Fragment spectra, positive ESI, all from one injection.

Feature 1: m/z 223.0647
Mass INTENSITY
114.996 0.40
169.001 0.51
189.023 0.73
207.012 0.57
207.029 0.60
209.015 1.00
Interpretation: Reads as siloxane background ion. This scan alone may not settle the call. Observed at 282 s.

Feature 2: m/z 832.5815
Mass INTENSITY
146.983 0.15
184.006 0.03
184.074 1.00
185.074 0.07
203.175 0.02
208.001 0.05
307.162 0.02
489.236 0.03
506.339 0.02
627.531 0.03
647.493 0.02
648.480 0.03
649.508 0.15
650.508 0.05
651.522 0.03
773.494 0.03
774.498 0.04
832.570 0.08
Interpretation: Tentative composition C46H84NNaO8P+. Class: Glycerophospholipids. Observed at 430 s.
Peaks: 146.983 C4H4O4P+

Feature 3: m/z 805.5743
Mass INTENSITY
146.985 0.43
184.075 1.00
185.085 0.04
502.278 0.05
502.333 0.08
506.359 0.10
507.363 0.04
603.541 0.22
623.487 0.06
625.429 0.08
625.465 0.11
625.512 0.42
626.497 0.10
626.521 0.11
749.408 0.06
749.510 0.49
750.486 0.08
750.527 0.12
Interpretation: Precursor loses C4H8 to 749.510, C6H12O6 to 625.512. Observed at 391 s.

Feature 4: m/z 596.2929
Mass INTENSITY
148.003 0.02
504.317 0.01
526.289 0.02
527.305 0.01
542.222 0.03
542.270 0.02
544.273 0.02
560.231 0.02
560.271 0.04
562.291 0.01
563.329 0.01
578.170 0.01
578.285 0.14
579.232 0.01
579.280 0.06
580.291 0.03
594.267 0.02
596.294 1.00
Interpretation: Precursor loses H2O to 578.285, 2 H2O to 560.271. Observed at 294 s.

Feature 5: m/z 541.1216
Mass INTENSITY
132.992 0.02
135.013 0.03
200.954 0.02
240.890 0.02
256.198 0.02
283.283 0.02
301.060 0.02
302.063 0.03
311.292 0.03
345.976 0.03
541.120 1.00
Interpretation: Reads as siloxane background ion. This scan alone may not settle the call. Observed at 557 s.

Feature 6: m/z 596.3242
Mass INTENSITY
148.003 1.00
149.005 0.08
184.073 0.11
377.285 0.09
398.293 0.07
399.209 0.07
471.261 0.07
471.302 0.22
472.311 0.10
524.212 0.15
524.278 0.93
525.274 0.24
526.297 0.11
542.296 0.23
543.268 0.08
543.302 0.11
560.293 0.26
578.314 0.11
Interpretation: Tentatively CC(CCC(O)C(C)C(=O)NCCS(=O)(=O)O)C1CCC2C3C(O)CC4CC(O)CCC4(C)C3CC(O)C12C or a related isomer (C29H51NO8S, [M+Na]+). Class: Steroids and steroid derivatives. Observed at 249 s.
Peaks: 184.073 C10H11NNaO+; 472.311 C25H46NO5S+ (C4H5NaO3 lost); 578.314 C29H49NNaO7S+ (H2O lost)

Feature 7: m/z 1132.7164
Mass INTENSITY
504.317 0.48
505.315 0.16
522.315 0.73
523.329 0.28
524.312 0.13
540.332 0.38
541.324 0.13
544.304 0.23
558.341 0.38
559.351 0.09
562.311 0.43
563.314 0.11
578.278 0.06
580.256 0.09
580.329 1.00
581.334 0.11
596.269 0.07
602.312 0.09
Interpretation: The ion is C58H106N3O14S2+. Another ion of the same compound would help confirm this. Much of the strong signal is not assigned to this ion. Observed at 298 s.

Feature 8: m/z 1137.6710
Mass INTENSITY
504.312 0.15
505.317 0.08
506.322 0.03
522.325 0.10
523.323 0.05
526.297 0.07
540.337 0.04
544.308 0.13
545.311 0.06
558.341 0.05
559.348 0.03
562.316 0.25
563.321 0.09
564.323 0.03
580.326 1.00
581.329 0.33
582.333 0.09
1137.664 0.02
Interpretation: Tentative composition C58H102N2NaO14S2+. Much of the strong signal is not assigned to this ion. Observed at 291 s.

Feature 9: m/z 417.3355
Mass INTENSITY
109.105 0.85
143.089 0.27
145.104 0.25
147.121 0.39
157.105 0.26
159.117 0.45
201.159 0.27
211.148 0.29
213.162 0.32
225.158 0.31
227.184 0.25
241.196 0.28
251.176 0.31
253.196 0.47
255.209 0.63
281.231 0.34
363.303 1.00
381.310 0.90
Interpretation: The ion is C27H45O3+. This scan alone may not settle the call. Much of the strong signal is not assigned to this ion. Observed at 318 s.

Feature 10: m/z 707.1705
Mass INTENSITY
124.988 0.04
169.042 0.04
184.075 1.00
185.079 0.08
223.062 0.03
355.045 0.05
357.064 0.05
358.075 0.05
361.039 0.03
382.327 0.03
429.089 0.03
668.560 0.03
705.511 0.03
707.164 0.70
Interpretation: Reads as siloxane background ion. This scan alone may not settle the call. Observed at 513 s.

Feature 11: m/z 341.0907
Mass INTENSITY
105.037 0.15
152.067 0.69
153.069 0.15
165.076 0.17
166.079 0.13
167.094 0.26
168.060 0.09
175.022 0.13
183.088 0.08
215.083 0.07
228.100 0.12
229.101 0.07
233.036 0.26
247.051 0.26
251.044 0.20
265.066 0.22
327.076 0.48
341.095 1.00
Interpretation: Tentative composition C19H18O4P+. Observed at 371 s.

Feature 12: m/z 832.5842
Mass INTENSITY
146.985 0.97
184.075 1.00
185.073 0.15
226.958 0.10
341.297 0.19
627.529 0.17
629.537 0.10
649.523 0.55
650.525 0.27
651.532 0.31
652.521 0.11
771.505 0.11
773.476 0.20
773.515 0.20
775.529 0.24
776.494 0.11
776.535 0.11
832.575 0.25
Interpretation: Probably PC 40:7, C48H82NO8P, as [M+H]+. Observed at 559 s.
Peaks: 146.985 C4H4O4P+; 184.075 C12H10NO+; 649.523 C43H69O4+ (C5H14NO4P lost); 773.515 C45H74O8P+ (C3H9N lost); 775.529 C45H76O8P+ (C3H7N lost); 832.575 C48H83NO8P+ precursor

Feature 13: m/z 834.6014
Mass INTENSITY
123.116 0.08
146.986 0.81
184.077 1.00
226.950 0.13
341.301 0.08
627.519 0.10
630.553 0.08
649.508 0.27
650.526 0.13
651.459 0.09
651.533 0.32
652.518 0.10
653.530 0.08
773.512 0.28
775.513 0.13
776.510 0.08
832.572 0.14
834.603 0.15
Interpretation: Likely formula C48H84NO8P ([M+H]+, ion C48H85NO8P+). Class: Glycerophospholipids. Observed at 562 s.
Peaks: 123.116 C9H15+; 184.077 C12H10NO+; 630.553 C37H77NO4P+; 834.603 C48H85NO8P+ precursor

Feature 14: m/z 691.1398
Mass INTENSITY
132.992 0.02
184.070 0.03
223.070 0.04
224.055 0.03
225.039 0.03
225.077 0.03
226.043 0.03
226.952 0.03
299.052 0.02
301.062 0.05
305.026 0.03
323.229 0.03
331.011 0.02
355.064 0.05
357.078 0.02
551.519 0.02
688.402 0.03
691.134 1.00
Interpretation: Reads as inorganic or metal-containing ion. This scan alone may not settle the call. Observed at 545 s.

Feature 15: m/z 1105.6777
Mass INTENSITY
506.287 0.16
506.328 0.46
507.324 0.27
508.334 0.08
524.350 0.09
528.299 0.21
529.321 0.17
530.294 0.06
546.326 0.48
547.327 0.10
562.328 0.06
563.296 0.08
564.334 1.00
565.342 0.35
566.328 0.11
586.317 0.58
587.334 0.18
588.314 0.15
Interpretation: Tentative composition C58H102N2NaO12S2+. Much of the strong signal is not assigned to this ion. Observed at 327 s.

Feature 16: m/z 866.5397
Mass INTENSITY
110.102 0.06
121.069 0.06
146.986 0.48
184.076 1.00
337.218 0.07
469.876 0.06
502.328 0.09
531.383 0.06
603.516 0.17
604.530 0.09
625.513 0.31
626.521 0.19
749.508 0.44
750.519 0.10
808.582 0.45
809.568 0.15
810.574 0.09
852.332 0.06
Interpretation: Tentative composition C41H82NNaO14P+. Another ion of the same compound would help confirm this. Observed at 417 s.
Peaks: 184.076 C12H10NO+; 337.218 C23H29O2+

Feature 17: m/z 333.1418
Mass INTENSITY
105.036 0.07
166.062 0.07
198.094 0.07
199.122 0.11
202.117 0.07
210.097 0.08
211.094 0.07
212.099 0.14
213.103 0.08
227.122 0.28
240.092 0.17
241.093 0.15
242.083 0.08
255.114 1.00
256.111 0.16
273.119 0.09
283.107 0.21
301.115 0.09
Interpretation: Tentative composition C17H21N2O5+. Another ion of the same compound would help confirm this. Observed at 219 s.
Peaks: 199.122 C13H15N2+ (C4H6O5 lost); 213.103 C13H13N2O+ (C4H8O4 lost); 255.114 C15H15N2O2+ (C2H6O3 lost); 283.107 C16H15N2O3+ (CH6O2 lost); 301.115 C16H17N2O4+ (CH4O lost)

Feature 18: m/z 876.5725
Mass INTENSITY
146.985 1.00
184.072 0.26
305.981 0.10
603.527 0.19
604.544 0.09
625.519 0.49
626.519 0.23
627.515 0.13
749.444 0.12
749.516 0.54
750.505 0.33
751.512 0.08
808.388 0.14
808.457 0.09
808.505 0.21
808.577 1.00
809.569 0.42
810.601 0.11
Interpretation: Tentative composition C47H84NNaO10P+. Another ion of the same compound would help confirm this. Observed at 515 s.
Peaks: 146.985 C4H4O4P+; 808.505 C42H76NNaO10P+ (C5H8 lost)

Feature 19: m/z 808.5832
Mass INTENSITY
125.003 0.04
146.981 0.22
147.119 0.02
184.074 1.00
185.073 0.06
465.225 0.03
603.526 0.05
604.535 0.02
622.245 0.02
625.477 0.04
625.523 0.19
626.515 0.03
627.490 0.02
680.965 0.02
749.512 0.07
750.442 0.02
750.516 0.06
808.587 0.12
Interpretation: Probably PC 38:5, C46H82NO8P, as [M+H]+. This scan alone may not settle the call. Observed at 350 s.
Peaks: 625.523 C41H69O4+ (C5H14NO4P lost); 749.512 C43H74O8P+ (C3H9N lost); 808.587 C46H83NO8P+ precursor

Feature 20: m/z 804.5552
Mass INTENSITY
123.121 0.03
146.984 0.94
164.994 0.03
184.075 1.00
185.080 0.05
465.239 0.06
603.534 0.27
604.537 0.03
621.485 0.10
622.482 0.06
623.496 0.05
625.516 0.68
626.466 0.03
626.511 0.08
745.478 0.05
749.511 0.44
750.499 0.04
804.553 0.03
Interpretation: Likely formula C46H78NO8P ([M+H]+, ion C46H79NO8P+). This scan alone may not settle the call. Observed at 514 s.
Peaks: 146.984 C4H4O4P+; 465.239 C25H38O6P+; 603.534 C39H71O4+; 745.478 C43H70O8P+ (C3H9N lost); 749.511 C43H74O8P+ (C3H5N lost); 804.553 C46H79NO8P+ precursor

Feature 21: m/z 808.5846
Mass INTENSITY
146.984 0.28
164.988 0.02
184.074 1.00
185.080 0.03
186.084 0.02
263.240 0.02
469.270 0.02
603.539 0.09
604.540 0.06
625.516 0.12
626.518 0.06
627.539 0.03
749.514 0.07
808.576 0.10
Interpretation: Probably PC 38:5, C46H82NO8P, as [M+H]+. This scan alone may not settle the call. Observed at 365 s.
Peaks: 146.984 C4H4O4P+; 749.514 C43H74O8P+ (C3H9N lost); 808.576 C46H83NO8P+ precursor

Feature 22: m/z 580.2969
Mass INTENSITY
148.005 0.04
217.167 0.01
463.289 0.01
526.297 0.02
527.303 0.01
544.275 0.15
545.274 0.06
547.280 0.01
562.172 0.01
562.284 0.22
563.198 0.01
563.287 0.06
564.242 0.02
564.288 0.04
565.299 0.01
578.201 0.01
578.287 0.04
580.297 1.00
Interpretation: Precursor loses H2O to 562.284, 2 H2O to 544.275. Observed at 325 s.

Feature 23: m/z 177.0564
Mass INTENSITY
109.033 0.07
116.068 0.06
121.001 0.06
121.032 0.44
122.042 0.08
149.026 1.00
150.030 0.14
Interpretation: Precursor loses C2H4 to 149.026. Formula candidates: C7H13O3S+ 0.21. Observed at 294 s.

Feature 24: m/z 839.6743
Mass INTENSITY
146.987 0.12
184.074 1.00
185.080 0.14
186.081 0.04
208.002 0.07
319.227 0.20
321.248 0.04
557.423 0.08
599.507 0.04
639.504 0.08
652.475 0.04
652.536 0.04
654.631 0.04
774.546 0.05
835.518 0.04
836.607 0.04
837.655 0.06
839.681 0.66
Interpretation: Tentative composition C47H95N2NaO6P+. What was isolated is the M+2 isotope of that ion. Observed at 536 s.

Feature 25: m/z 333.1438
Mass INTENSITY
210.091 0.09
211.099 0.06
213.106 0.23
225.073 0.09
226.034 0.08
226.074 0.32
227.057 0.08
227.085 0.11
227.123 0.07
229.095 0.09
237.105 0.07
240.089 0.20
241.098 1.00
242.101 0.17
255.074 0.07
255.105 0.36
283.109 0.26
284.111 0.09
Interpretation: Likely formula C17H20N2O5 ([M+H]+, ion C17H21N2O5+). Observed at 223 s.
Peaks: 210.091 C14H12NO+ (C3H9NO4 lost); 229.095 C13H13N2O2+ (C4H8O3 lost); 241.098 C14H13N2O2+ (C3H8O3 lost); 255.074 C14H11N2O3+ (C3H10O2 lost); 283.109 C16H15N2O3+ (CH6O2 lost)

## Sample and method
Source given for the study: animalia
Instrument: maXis
Preparation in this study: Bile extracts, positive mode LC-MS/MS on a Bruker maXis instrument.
Method: positive mode LC-MS/MS, maXis
Material: bile
Study: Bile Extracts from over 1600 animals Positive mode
